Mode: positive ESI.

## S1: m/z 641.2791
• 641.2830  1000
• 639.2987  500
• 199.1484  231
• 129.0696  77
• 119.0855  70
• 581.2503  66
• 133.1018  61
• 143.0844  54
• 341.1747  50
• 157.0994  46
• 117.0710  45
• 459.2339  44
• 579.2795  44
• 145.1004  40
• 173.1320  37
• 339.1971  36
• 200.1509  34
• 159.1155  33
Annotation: By mass alone: 173.1320 C13H17+, 159.1155 C12H15+, 145.1004 C11H13+, 143.0844 C11H11+, 129.0696 C10H9+, 119.0855 C9H11+. No formula scored well. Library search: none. It comes off at 237 s.

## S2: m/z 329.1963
• 149.1320  1000 [C11H17+]
• 93.0686  347 [C7H9+]
• 121.1000  287 [C9H13+]
• 107.0853  270 [C8H11+]
• 189.1641  228
• 79.0542  202 [C6H7+]
• 95.0871  172
• 133.1010  143 [C10H13+]
• 190.1690  125
• 81.0700  124 [C6H9+]
• 82.0754  120
• 83.0836  117
• 207.1750  112
• 209.1572  100
• 161.1327  88
• 91.0532  87 [C7H7+]
• 105.0714  87
• 150.1359  85
Annotation: C17H29O6+; most likely C17H28O6 as [M+H]+. No structure assigned. Likely class: Carboxylic acids and derivatives. This scan alone may not settle the call. It comes off at 232 s.

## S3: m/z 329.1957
• 149.1317  1000 [C11H17+]
• 107.0851  340 [C8H11+]
• 93.0684  181 [C7H9+]
• 150.1350  123
• 121.0996  100 [C9H13+]
• 189.1644  79
• 79.0542  73 [C6H7+]
• 95.0840  64 [C7H11+]
• 81.0695  45 [C6H9+]
• 167.1419  35
• 91.0529  33
• 108.0859  32
• 190.1685  31
• 133.0996  31
• 83.0848  30
Annotation: C17H29O6+; most likely C17H28O6 as [M+H]+. No structure assigned. Likely class: Carboxylic acids and derivatives. It comes off at 234 s.

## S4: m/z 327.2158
• 149.1341  1000
• 325.1625  626
• 79.0530  383 [C6H7+]
• 189.1648  380
• 107.0844  377 [C8H11+]
• 121.1009  294 [C9H13+]
• 81.0693  287 [C6H9+]
• 93.0698  261 [C7H9+]
• 91.0528  186 [C7H7+]
• 109.1001  166 [C8H13+]
• 265.1415  162 [C15H21O4+ (C3H10O lost)]
• 95.0832  156
• 105.0722  149
• 190.1674  138
• 83.0851  133 [C6H11+]
• 125.0955  131 [C8H13O+]
• 150.1326  113
• 147.1152  112 [C11H15+]
Annotation: C18H31O5+; most likely C18H30O5 as [M+H]+. No structure assigned. This scan alone may not settle the call. It comes off at 232 s.

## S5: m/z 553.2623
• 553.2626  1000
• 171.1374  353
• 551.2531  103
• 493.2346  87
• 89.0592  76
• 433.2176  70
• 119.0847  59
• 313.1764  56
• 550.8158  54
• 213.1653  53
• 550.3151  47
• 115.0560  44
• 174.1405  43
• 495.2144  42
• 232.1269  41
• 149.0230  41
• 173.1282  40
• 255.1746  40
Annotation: By mass alone: 171.1374 C10H19O2+, 119.0847 C9H11+, 89.0592 C4H9O2+. Possible markers: 89.0592 (polyethylene glycol unit). No formula scored well. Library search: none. It comes off at 233 s.

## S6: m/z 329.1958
• 149.1320  1000 [C11H17+]
• 107.0862  469
• 93.0691  404 [C7H9+]
• 121.1017  381
• 91.0537  228 [C7H7+]
• 133.1020  221
• 189.1660  216
• 147.1160  188 [C11H15+]
• 150.1324  137
• 81.0692  132 [C6H9+]
• 161.1292  125
• 79.0531  101 [C6H7+]
• 105.0671  90
• 95.0846  84 [C7H11+]
• 85.0658  78
• 83.0851  77 [C6H11+]
• 199.1279  65
• 254.1415  64
Annotation: C17H29O6+; most likely C17H28O6 as [M+H]+. No structure assigned. This scan alone may not settle the call. It comes off at 231 s.

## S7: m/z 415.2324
• 175.1469  1000 [C13H19+]
• 119.0845  608 [C9H11+]
• 147.1175  320
• 133.1015  288
• 105.0700  265 [C8H9+]
• 176.1499  254
• 81.0686  232 [C6H9+]
• 413.2603  211
• 79.0539  177 [C6H7+]
• 233.1891  172 [C16H25O+]
• 91.0541  170 [C7H7+]
• 93.0673  151
• 107.0854  135 [C8H11+]
• 215.1833  134
• 131.0856  128 [C10H11+]
• 235.1691  110 [C15H23O2+]
• 159.1101  102
• 121.1016  90
Annotation: C21H35O8+; most likely C21H34O8 as [M+H]+. No structure assigned. It comes off at 241 s.
Chance of each structure for C21H34O8 [M+H]+: CC(=O)OC(C)C=CC1=C(C)CC(OC2OC(CO)C(O)C(O)C2O)CC1(C)C (in silico) (11%) | not listed (89%)

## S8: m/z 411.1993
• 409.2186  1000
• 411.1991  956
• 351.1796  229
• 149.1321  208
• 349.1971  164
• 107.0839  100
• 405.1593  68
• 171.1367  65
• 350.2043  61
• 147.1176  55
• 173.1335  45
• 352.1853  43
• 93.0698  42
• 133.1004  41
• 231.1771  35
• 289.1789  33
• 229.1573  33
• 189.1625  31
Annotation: C19H32NaO8+; most likely C19H32O8 as [M+Na]+. No structure assigned. It comes off at 233 s.

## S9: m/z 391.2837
• 355.2630  1000 [C24H35O2+ (2 H2O lost)]
• 309.2572  788 [C23H33+ (CH6O4 lost)]
• 373.2743  760
• 149.1323  601 [C11H17+]
• 337.2520  352 [C24H33O+ (3 H2O lost)]
• 145.1001  249 [C11H13+]
• 356.2688  191
• 374.2740  169
• 121.1015  140 [C9H13+]
• 107.0839  133
• 310.2634  133
• 213.1620  130 [C16H21+]
• 171.1367  126 [C10H19O2+]
• 93.0688  118 [C7H9+]
• 150.1350  112
• 199.1489  102
• 227.1817  89
• 173.1323  84 [C13H17+]
Annotation: [M+H]+ of C24H38O4; best candidate, uncertain: 12-Ketolithocholic acid, CC(CCC(=O)O)C1CCC2C3CCC4CC(O)CCC4(C)C3CC(=O)C12C. Likely class: Steroids and steroid derivatives. It comes off at 231 s.
Chance of each structure for C24H38O4 [M+H]+: 12-Ketolithocholic acid, CC(CCC(=O)O)C1CCC2C3CCC4CC(O)CCC4(C)C3CC(=O)C12C (58%) | CC(CCC(=O)O)C1CCC2C3CCC4CCCCC4(C)C3C(=O)C(O)C12C (7%) | 3beta-Hydroxy-11-oxo-5beta-cholan-24-oic Acid, CC(CCC(=O)O)C1CCC2C3CCC4CC(O)CCC4(C)C3C(=O)CC12C (4%) | 3a,7k-chenodeoxy-cholic-acid, CC(CCC(=O)O)C1CCC2C3C(=O)CC4CC(O)CCC4(C)C3CCC12C (4%) | 7beta-Hydroxy-12-oxo-5beta-cholan-24-oic Acid, CC(CCC(=O)O)C1CCC2C3C(O)CC4CCCCC4(C)C3CC(=O)C12C (4%) | not listed (23%)

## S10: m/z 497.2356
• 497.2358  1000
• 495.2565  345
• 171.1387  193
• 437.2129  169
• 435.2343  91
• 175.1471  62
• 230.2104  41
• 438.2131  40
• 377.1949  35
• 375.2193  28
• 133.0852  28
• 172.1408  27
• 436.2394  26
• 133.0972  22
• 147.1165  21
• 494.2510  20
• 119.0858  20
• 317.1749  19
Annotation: Losses from the precursor: C2H4O2 to 437.2129. By mass alone: 147.1165 C11H15+, 133.0852 C6H13O3+. No formula scored well. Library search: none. It comes off at 239 s.

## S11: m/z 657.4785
• 117.0898  1000 [C6H13O2+]
• 149.1315  830 [C11H17+]
• 329.1931  532 [C17H29O6+]
• 175.1314  470 [C9H19O3+]
• 233.1754  317
• 121.1007  233 [C9H13+]
• 93.0682  188
• 655.3282  171
• 269.1703  155
• 209.1561  149
• 89.0575  145
• 268.1962  142
• 191.1793  130 [C14H23+]
• 87.0429  116 [C4H7O2+]
• 176.1319  116
• 157.1247  113
• 133.0836  110
• 357.1436  105
Annotation: Likely PPG (11), CC(O)COC(C)COC(C)COC(C)COC(C)COC(C)COC(C)COC(C)COC(C)COC(C)COC(C)CO (C33H68O12, [M+H]+). This scan alone may not settle the call. It comes off at 238 s.
Chance of each structure for C33H68O12 [M+H]+: PPG (11), CC(O)COC(C)COC(C)COC(C)COC(C)COC(C)COC(C)COC(C)COC(C)COC(C)COC(C)CO (78%) | not listed (22%)

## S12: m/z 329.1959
• 149.1312  1000 [C11H17+]
• 107.0864  280
• 81.0684  230
• 150.1352  162
• 85.0631  155
• 121.1026  146
• 93.0690  127 [C7H9+]
• 156.0644  117
• 79.0546  115 [C6H7+]
• 91.0513  71
• 269.1802  62
• 149.0382  55
• 168.1496  55
• 327.0826  55
• 94.0744  51
• 105.0477  51
• 124.1236  51
• 327.2266  51
Annotation: C17H29O6+; most likely C17H28O6 as [M+H]+. No structure assigned. This scan alone may not settle the call. It comes off at 230 s.

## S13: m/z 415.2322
• 175.1494  1000
• 119.0847  526 [C9H11+]
• 133.1008  303 [C10H13+]
• 93.0690  250 [C7H9+]
• 105.0687  201 [C8H9+]
• 235.1707  192
• 413.2493  185
• 173.1324  173 [C13H17+]
• 91.0539  160 [C7H7+]
• 117.0695  157 [C9H9+]
• 121.0989  156
• 147.1128  139
• 81.0687  117 [C6H9+]
• 95.0505  101
• 79.0530  99 [C6H7+]
• 107.0837  90
• 131.0841  86 [C10H11+]
• 134.1055  79
Annotation: C21H35O8+; most likely C21H34O8 as [M+H]+. No structure assigned. It comes off at 240 s.

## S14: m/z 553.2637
• 553.2613  1000 [precursor]
• 171.1380  233 [C10H19O2+]
• 173.1321  128 [C13H17+]
• 493.2374  90 [C24H38NaO9+ (C2H4O2 lost)]
• 133.0863  90
• 373.2016  78
• 551.2689  68
• 433.2166  65 [C22H34NaO7+]
• 551.2458  60
• 550.3155  51
• 81.0672  49
• 117.0658  48
• 313.1734  48
• 231.1741  47 [C16H23O+]
• 193.0477  44 [C10H9O4+]
• 91.0520  43
• 157.1008  43 [C12H13+]
• 79.0551  42
Annotation: Best ion formula, uncertain: C26H42NaO11+. This scan alone may not settle the call. It comes off at 232 s.

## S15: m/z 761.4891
• 171.1377  1000 [C10H19O2+]
• 172.1403  133
• 133.0860  108 [C6H13O3+]
• 89.0583  95 [C4H9O2+]
• 177.1111  83 [C8H17O4+]
• 215.1632  40 [C12H23O3+]
• 303.2158  30
Annotation: [M+H]+ of C36H72O16; best candidate, uncertain: CCCCCCCC(=O)OCCOCCOCCOCCOCCOCCOCCOCCOCCOCCOCCOCCOCCOCCO. Likely class: Fatty Acyls. It comes off at 229 s.
Chance of each structure for C36H72O16 [M+H]+: CCCCCCCC(=O)OCCOCCOCCOCCOCCOCCOCCOCCOCCOCCOCCOCCOCCOCCO (70%) | CCCCC(CC)C(=O)OCCOCCOCCOCCOCCOCCOCCOCCOCCOCCOCCOCCOCCOCCO (6%) | not listed (24%)

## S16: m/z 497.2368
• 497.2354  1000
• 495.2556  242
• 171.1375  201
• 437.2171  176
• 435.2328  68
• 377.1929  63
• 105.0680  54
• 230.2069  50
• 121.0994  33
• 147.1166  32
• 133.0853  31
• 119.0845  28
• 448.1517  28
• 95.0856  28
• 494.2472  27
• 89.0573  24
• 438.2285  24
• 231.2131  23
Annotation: By mass alone: 171.1375 C10H19O2+, 147.1166 C11H15+, 133.0853 C6H13O3+, 119.0845 C9H11+, 95.0856 C7H11+. No formula scored well. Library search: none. It comes off at 239 s.

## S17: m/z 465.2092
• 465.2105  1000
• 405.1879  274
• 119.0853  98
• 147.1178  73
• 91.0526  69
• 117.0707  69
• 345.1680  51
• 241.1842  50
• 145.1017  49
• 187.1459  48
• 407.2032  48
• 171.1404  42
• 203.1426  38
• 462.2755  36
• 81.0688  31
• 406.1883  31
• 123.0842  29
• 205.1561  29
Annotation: Losses from the precursor: C2H4O2 to 405.1879. By mass alone: 119.0853 C9H11+, 81.0688 C6H9+. No formula scored well. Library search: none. It comes off at 213 s.

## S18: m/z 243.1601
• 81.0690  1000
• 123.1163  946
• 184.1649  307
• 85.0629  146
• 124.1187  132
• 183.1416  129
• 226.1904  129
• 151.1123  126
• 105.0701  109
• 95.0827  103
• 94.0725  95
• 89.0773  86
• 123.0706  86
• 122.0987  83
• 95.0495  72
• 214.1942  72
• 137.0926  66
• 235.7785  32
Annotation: By mass alone: 123.1163 C9H15+, 81.0690 C6H9+. No formula scored well. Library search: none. It comes off at 233 s.

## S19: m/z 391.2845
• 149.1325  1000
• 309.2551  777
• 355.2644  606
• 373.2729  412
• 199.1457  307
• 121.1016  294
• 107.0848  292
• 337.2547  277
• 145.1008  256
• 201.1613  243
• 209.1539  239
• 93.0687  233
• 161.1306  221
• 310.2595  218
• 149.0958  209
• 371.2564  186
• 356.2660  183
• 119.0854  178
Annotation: C24H39O4+; most likely C24H38O4 as [M+H]+. No structure assigned. It comes off at 232 s.

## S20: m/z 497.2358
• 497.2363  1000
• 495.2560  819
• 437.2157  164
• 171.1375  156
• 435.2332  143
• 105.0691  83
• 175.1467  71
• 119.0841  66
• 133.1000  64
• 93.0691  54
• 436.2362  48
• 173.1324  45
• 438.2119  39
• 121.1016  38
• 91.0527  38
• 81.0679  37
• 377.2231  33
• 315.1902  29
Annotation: By mass alone: 173.1324 C13H17+, 171.1375 C10H19O2+, 133.1000 C10H13+, 119.0841 C9H11+, 105.0691 C8H9+, 93.0691 C7H9+. No formula scored well. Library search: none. It comes off at 240 s.

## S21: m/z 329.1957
• 149.1320  1000 [C11H17+]
• 107.0849  394 [C8H11+]
• 93.0694  152 [C7H9+]
• 150.1353  119
• 121.1011  110 [C9H13+]
• 79.0537  90 [C6H7+]
• 81.0693  46 [C6H9+]
• 209.1560  41
• 167.1425  41 [C11H19O+]
• 91.0526  35
• 108.0872  34
Annotation: C17H29O6+; most likely C17H28O6 as [M+H]+. No structure assigned. Likely class: Carboxylic acids and derivatives. It comes off at 237 s.

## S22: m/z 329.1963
• 149.1320  1000 [C11H17+]
• 107.0845  312 [C8H11+]
• 93.0690  224 [C7H9+]
• 121.1010  148 [C9H13+]
• 150.1348  120
• 79.0540  107 [C6H7+]
• 81.0691  76 [C6H9+]
• 189.1634  62 [C14H21+]
• 167.1430  44 [C11H19O+]
• 91.0541  33
• 108.0889  32
• 83.0847  30
Annotation: C17H29O6+; most likely C17H28O6 as [M+H]+. No structure assigned. Likely class: Carboxylic acids and derivatives. It comes off at 236 s.

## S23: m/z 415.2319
• 175.1477  1000 [C13H19+]
• 119.0841  617 [C9H11+]
• 133.0999  359 [C10H13+]
• 147.1177  227
• 235.1686  227 [C15H23O2+]
• 215.1791  210 [C16H23+]
• 413.2525  207
• 233.1902  204
• 95.0839  148
• 91.0535  130 [C7H7+]
• 176.1488  124
• 121.0998  110 [C9H13+]
• 415.2292  109 [precursor]
• 93.0690  106 [C7H9+]
• 159.1160  106 [C12H15+]
• 293.2101  105 [C18H29O3+]
• 135.1148  98
• 251.2024  96
Annotation: C21H35O8+; most likely C21H34O8 as [M+H]+. No structure assigned. It comes off at 241 s.
Chance of each structure for C21H34O8 [M+H]+: CC(=O)OC(C)C=CC1=C(C)CC(OC2OC(CO)C(O)C(O)C2O)CC1(C)C (in silico) (11%) | not listed (89%)

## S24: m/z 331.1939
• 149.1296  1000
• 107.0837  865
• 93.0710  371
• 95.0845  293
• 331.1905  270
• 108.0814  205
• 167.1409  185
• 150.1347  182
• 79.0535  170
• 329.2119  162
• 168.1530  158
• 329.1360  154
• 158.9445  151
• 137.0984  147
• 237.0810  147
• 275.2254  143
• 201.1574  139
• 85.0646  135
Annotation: By mass alone: 95.0845 C7H11+, 85.0646 C5H9O+, 79.0535 C6H7+. No formula scored well. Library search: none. It comes off at 240 s.

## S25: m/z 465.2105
• 465.2078  1000 [precursor]
• 405.1876  155
• 407.2027  54
• 203.1434  53
• 101.0589  40 [C5H9O2+]
• 406.1928  38
• 147.1161  35 [C11H15+]
• 145.1028  31
• 119.0848  28 [C9H11+]
• 117.0698  24 [C9H9+]
• 93.0691  23 [C7H9+]
• 345.1659  22
• 95.0856  19 [C7H11+]
• 221.1535  18 [C14H21O2+]
• 146.1053  16
• 89.0599  15 [C4H9O2+]
• 325.2025  15
• 79.0521  15
Annotation: Best ion formula, uncertain: C22H34NaO9+. This scan alone may not settle the call. It comes off at 212 s.

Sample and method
Sample origin: Homo sapiens
Mass spectrometer: maXis
Sample metadata: extract: 90% ethanol-water; material: feces (swab extract)
Title: AMG Veg 500 09222016
MassIVE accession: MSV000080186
